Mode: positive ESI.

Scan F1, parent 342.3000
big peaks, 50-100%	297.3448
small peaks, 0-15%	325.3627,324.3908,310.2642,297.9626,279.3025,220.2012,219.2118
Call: Best ion formula, uncertain: C20H40NO3+. This scan alone may not settle the call. Some main peaks are unassigned, so the spectrum may be mixed. Retention time: 11.1 min.

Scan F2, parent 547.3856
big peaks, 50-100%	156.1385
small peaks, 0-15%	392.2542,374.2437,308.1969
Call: Best ion formula, uncertain: C30H51N4O5+. Retention time: 11.1 min.
Annotated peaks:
m/z 156.1385 C9H18NO+
m/z 308.1969 C16H26N3O3+
m/z 374.2437 C21H32N3O3+
m/z 392.2542 C21H34N3O4+

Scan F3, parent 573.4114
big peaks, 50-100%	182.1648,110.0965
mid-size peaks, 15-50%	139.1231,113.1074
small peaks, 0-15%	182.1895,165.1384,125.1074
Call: Small ions: 139.1231 C8H15N2+, 113.1074 C6H13N2+, 110.0965 C7H12N+. Retention time: 11.2 min.

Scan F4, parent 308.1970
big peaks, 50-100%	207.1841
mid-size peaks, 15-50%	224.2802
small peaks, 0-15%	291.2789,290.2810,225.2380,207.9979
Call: Composition C16H26N3O3+; not identified further. This scan alone may not settle the call. Retention time: 11.2 min.

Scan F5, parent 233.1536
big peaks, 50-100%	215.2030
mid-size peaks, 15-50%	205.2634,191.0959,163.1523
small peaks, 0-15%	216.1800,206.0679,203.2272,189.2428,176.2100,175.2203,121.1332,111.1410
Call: Best ion formula, uncertain: C15H21O2+. This scan alone may not settle the call. Some main peaks are unassigned, so the spectrum may be mixed. Retention time: 11.2 min.

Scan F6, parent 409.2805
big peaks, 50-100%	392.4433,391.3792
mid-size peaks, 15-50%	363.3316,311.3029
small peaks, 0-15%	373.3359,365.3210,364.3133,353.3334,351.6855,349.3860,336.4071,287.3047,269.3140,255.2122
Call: Best ion formula, uncertain: C21H37N4O4+. Another ion of the same compound would help confirm this. Some main peaks are unassigned, so the spectrum may be mixed. Retention time: 11.3 min.

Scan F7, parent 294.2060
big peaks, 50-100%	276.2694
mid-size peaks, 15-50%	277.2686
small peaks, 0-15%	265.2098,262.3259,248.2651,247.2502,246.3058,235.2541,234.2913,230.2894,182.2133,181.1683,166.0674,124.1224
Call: Best ion formula, uncertain: C17H28NO3+. Some main peaks are unassigned, so the spectrum may be mixed. Retention time: 11.3 min.

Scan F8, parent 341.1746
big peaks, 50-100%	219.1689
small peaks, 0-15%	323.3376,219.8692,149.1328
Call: Composition C21H25O4+; not identified further. This scan alone may not settle the call. Some main peaks are unassigned, so the spectrum may be mixed. Retention time: 11.3 min.

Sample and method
Sample origin: Homo sapiens
MS platform: LTQ Orbitrap Velos
Preparation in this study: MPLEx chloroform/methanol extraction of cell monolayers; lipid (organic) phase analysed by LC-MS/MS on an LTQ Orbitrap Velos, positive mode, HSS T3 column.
Sample: method: lipidomics LC-MS/MS positive mode, HSS T3 column, LTQ Orbitrap Velos; material: primary human airway epithelial cells; treatment: icMERS-CoV infection; time: 24 h
Title: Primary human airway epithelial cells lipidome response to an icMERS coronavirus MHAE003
